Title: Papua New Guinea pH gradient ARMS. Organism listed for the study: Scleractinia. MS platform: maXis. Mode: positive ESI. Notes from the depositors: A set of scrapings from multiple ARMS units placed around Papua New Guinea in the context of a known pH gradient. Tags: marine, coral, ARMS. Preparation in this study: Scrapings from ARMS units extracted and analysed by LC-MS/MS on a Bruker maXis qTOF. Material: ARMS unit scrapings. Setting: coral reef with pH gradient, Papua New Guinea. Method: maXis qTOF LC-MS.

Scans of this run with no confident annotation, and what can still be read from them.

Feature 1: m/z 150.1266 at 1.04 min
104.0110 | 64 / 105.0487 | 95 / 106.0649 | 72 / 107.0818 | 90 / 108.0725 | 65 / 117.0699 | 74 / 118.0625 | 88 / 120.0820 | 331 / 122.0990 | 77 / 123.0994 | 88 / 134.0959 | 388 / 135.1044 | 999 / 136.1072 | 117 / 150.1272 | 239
Ion formula probably C10H16N+. A better scan would help confirm this.
Annotated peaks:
  150.1272 precursor
  134.0959 C9H12N+ loss of CH4
  120.0820 C8H10N+ loss of C2H6
  106.0649 C7H8N+ loss of C3H8

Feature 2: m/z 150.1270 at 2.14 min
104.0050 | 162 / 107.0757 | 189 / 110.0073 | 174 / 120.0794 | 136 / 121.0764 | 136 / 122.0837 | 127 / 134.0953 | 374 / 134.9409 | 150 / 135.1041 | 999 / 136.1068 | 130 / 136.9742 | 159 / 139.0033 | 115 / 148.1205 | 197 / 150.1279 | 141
Composition C10H16N+; not identified further.

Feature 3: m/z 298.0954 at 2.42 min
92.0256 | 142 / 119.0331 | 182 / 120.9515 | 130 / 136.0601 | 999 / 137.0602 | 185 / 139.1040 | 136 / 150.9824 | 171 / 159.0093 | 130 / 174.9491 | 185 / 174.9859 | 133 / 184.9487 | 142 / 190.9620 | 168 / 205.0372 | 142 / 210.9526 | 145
Ion formula probably C11H16N5O3S+. A better scan would help confirm this.
Chance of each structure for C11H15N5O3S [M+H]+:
  CSC1C(O)C(CO)OC1n1cnc2c(N)ncnc21 (0.08)
  5'-methylthioadenosine, CSCC1OC(n2cnc3c(N)ncnc32)C(O)C1O (0.04)
  CSC1C(CO)OC(n2cnc3c(N)ncnc32)C1O (0.03)
  other (0.85)
Annotated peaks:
  137.0602 C8H9O2+
  136.0601 C5H6N5+
  119.0331 C5H3N4+

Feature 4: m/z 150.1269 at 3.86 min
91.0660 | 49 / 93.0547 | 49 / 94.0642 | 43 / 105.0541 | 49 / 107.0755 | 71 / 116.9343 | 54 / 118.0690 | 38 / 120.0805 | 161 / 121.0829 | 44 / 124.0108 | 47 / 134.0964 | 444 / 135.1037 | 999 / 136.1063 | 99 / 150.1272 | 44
Composition C10H16N+; not identified further. Likely class: Pyridines and derivatives. A better scan would help confirm this.
Annotated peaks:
  150.1272 precursor
  134.0964 C9H12N+ loss of CH4
  120.0805 C8H10N+ loss of C2H6
  94.0642 C6H8N+ loss of C4H8

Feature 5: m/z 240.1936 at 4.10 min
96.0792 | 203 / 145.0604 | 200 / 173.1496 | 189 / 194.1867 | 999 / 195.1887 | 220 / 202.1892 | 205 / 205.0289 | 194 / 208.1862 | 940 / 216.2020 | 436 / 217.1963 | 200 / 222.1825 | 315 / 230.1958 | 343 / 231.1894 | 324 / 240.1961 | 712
Ion formula probably C14H26NO2+. A better scan would help confirm this. Some main peaks are unassigned, so the spectrum may be mixed.

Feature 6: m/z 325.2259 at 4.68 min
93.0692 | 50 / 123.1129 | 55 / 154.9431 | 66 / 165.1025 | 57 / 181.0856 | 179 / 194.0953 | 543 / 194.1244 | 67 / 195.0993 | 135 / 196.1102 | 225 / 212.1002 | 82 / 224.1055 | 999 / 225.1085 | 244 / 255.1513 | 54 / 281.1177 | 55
Ion formula probably C21H29N2O+. A better scan would help confirm this.
Annotated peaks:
  255.1513 C16H19N2O+ loss of C5H10
  224.1055 C15H14NO+
  196.1102 C14H14N+
  194.0953 C14H12N+
  165.1025 C9H13N2O+
  93.0692 C7H9+

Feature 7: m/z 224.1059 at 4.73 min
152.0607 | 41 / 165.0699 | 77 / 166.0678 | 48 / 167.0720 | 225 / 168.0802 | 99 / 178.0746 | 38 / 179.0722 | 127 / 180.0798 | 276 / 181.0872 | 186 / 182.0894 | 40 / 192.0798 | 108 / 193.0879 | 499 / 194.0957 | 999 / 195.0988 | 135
C15H14NO+; most likely C15H13NO as [M+H]+. No structure assigned.
Annotated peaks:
  194.0957 C14H12N+ loss of CH2O
  192.0798 C14H10N+ loss of CH4O
  180.0798 C13H10N+ loss of C2H4O
  168.0802 C12H10N+ loss of C3H4O
  165.0699 C13H9+ loss of C2H5NO

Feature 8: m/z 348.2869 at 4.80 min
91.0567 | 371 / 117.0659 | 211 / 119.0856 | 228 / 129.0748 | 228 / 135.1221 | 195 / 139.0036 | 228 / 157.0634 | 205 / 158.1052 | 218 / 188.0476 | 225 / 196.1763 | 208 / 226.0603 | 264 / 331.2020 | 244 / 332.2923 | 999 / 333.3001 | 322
Ion formula probably C22H38NO2+. Some main peaks are unassigned, so the spectrum may be mixed.

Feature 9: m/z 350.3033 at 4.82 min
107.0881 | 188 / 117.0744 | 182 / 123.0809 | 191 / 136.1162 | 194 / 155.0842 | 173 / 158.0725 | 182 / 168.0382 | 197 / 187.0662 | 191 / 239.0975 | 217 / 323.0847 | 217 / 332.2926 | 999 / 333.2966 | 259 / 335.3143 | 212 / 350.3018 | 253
Ion formula probably C22H40NO2+. Some main peaks are unassigned, so the spectrum may be mixed.

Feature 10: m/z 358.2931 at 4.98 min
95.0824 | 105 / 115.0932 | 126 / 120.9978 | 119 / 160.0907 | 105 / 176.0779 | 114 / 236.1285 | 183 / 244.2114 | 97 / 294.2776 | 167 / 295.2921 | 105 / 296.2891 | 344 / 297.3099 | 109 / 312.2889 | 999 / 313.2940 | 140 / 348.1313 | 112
Ion formula probably C20H40NO4+. A better scan would help confirm this. Some main peaks are unassigned, so the spectrum may be mixed.

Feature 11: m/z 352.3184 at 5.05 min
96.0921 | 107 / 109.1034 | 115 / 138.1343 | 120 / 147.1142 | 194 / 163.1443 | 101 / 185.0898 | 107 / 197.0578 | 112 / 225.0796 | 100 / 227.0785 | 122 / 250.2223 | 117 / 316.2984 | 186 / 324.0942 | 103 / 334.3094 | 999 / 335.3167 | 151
Ion formula probably C22H42NO2+. A better scan would help confirm this.
Annotated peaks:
  334.3094 C22H40NO+ loss of H2O
  316.2984 C22H38N+ loss of 2 H2O

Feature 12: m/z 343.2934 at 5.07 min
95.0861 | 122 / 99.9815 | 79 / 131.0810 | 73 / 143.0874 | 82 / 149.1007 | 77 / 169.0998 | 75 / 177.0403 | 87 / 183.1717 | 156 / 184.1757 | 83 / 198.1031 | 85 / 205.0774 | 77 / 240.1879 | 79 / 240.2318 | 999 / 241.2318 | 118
Ion formula probably C19H39N2O3+.
Annotated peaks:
  240.2318 C15H30NO+
  183.1717 C12H23O+
  169.0998 C13H13+
  131.0810 C5H11N2O2+
  95.0861 C7H11+

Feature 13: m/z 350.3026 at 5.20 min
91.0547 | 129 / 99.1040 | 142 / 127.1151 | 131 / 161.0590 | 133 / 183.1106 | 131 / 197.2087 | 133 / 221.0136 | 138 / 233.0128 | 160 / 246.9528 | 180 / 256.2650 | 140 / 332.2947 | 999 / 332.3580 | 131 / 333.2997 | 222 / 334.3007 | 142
Ion formula probably C22H40NO2+. Some main peaks are unassigned, so the spectrum may be mixed.

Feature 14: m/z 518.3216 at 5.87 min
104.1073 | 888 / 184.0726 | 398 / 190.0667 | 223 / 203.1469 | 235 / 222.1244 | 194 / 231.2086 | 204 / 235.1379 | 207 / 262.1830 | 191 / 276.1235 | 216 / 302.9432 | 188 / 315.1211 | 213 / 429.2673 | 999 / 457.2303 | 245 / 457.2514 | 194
Ion formula probably C26H49NO7P+. A better scan would help confirm this.
Annotated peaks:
  276.1235 C15H18NO4+
  231.2086 C17H27+
  222.1244 C9H21NO3P+
  190.0667 C14H8N+
  184.0726 C5H15NO4P+
  104.1073 C5H14NO+

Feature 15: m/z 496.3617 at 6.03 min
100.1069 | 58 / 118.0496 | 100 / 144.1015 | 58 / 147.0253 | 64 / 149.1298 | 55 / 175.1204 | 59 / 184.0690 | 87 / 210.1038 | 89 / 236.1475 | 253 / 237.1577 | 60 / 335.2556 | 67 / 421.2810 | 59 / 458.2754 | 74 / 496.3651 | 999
Ion formula probably C28H50NO6+. A better scan would help confirm this.

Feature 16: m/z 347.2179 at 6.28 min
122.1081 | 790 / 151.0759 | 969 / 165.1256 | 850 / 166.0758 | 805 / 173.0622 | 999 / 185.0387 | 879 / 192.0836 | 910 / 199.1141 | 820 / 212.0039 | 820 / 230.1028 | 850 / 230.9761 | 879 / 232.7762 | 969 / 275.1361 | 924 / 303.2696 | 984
Ion formula probably C19H32NaO4+. Another ion of the same compound would help confirm this. Some main peaks are unassigned, so the spectrum may be mixed.

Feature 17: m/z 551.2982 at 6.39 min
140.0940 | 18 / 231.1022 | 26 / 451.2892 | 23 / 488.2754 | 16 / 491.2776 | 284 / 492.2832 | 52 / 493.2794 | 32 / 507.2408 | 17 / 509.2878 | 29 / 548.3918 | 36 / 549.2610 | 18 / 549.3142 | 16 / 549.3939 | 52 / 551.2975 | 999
Ion formula probably C31H44NaO7+.
Annotated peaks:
  551.2975 precursor
  231.1022 C14H15O3+

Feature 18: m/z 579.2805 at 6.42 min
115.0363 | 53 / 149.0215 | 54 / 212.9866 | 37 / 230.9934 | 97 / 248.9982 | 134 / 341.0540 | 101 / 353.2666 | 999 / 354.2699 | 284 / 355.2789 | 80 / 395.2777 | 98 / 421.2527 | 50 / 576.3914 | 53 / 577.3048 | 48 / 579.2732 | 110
Likely the lipid SQMG 16:0 (C25H48O11S, [M+Na]+).
Annotated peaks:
  579.2732 precursor
  355.2789 C19H40NaO4+
  115.0363 C3H8NaO3+

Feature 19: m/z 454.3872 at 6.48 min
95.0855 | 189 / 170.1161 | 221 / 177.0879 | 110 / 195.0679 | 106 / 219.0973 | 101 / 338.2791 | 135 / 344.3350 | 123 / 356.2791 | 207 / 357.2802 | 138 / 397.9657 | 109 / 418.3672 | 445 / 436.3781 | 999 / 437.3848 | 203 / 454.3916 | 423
Ion formula probably C27H52NO4+. A better scan would help confirm this.
Annotated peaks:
  454.3916 precursor
  436.3781 C27H50NO3+ loss of H2O
  418.3672 C27H48NO2+ loss of 2 H2O
  356.2791 C20H38NO4+ loss of C7H14
  170.1161 C9H16NO2+
  95.0855 C7H11+

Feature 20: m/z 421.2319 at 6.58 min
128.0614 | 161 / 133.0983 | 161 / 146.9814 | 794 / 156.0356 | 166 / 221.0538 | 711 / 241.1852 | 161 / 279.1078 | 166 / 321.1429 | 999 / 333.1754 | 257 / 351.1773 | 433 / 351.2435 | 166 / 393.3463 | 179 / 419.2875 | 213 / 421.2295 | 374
[M+Na]+ of C18H39O7P; best candidate, uncertain: Tri(butoxyethyl)phosphate, CCCCOCCOP(=O)(OCCOCCCC)OCCOCCCC. Likely class: Organic phosphoric acids and derivatives.
Chance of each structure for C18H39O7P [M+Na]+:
  Tri(butoxyethyl)phosphate, CCCCOCCOP(=O)(OCCOCCCC)OCCOCCCC (0.67)
  other (0.33)
Annotated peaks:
  421.2295 precursor
  333.1754 C14H31NaO5P+ loss of C4H8O2
  321.1429 C12H27NaO6P+
  221.0538 C6H15NaO5P+
  146.9814 C2H5NaO4P+

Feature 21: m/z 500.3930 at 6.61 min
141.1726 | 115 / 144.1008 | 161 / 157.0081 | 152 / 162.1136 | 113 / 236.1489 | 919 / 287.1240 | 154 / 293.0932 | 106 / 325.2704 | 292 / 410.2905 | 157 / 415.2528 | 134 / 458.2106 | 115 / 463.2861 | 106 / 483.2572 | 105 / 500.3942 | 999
Ion formula probably C28H54NO6+.
Annotated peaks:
  500.3942 precursor
  325.2704 C20H37O3+
  236.1489 C10H22NO5+
  162.1136 C7H16NO3+
  144.1008 C7H14NO2+

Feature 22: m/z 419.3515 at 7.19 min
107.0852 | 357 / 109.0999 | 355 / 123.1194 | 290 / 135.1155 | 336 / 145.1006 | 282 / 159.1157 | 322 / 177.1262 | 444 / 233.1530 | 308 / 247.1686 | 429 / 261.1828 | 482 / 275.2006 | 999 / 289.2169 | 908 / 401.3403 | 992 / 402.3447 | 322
C27H47O3+; most likely C27H46O3 as [M+H]+. No structure assigned.
Chance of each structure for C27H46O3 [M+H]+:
  CC(C)CCCC(C)C1CCC2C3C(CCC12C)C1(C)CCC(O)CC1=CC3(O)O (0.04)
  CC(C)CCCC(C)C1CCC2C3CC(=O)OC4CC(O)CCC4(C)C3CCC12C (0.03)
  4beta,7alpha-dihydroxycholesterol, CC(C)CCCC(C)C1CCC2C3C(O)C=C4C(O)C(O)CCC4(C)C3CCC12C (0.03)
  other (0.90)
Annotated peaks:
  401.3403 C27H45O2+ loss of H2O
  289.2169 C19H29O2+
  275.2006 C18H27O2+
  261.1828 C17H25O2+
  247.1686 C16H23O2+
  233.1530 C15H21O2+
  177.1262 C12H17O+
  159.1157 C12H15+
  145.1006 C11H13+
  135.1155 C10H15+
  109.0999 C8H13+
  107.0852 C8H11+

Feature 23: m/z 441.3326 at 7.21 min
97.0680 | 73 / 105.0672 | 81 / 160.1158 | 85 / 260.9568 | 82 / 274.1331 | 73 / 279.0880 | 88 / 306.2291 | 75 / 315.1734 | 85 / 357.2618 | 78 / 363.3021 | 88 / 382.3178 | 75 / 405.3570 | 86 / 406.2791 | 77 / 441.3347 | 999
Ion formula probably C27H46NaO3+. Another ion of the same compound would help confirm this.

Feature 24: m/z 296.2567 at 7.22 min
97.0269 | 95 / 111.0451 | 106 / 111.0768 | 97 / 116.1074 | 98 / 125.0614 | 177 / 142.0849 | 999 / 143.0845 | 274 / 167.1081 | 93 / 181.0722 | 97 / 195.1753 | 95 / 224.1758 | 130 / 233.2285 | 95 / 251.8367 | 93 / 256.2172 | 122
Ion formula probably C18H34NO2+. A better scan would help confirm this.
Annotated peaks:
  195.1753 C13H23O+
  167.1081 C10H15O2+
  143.0845 C11H11+
  142.0849 C7H12NO2+
  116.1074 C6H14NO+
  111.0451 C6H7O2+
  97.0269 C5H5O2+

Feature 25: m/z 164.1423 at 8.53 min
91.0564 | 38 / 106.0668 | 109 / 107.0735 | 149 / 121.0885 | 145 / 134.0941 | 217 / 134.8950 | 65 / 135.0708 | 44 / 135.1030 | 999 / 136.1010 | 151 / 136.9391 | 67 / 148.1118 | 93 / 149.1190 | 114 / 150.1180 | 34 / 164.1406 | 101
C11H18N+; most likely C11H17N as [M+H]+. No structure assigned.
Annotated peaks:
  148.1118 C10H14N+ loss of CH4

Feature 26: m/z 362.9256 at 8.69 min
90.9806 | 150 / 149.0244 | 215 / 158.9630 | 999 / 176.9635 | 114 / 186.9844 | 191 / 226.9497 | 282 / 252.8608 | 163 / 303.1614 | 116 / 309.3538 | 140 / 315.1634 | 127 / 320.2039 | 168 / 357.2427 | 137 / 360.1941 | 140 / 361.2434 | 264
Reads as salt cluster ion (C5H5O10Na6+). A better scan would help confirm this.

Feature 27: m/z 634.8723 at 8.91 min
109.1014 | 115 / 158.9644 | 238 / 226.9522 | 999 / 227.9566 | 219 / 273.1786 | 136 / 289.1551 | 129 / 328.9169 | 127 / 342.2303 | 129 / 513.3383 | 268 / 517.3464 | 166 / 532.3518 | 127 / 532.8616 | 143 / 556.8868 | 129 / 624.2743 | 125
Likely inorganic or metal-containing ion. A better scan would help confirm this.

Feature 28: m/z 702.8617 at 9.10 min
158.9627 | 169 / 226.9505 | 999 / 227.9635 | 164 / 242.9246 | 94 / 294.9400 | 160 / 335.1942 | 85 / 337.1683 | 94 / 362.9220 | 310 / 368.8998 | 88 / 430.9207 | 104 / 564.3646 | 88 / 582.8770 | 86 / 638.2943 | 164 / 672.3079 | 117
Reads as salt cluster ion (C7H14O21P2Na9+). A better scan would help confirm this.

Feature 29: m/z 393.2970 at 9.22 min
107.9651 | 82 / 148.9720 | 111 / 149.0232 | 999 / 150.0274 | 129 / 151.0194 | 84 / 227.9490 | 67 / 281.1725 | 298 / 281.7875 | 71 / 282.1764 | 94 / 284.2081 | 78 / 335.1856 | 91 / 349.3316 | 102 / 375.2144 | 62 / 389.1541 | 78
Ion formula probably C22H42NaO4+.
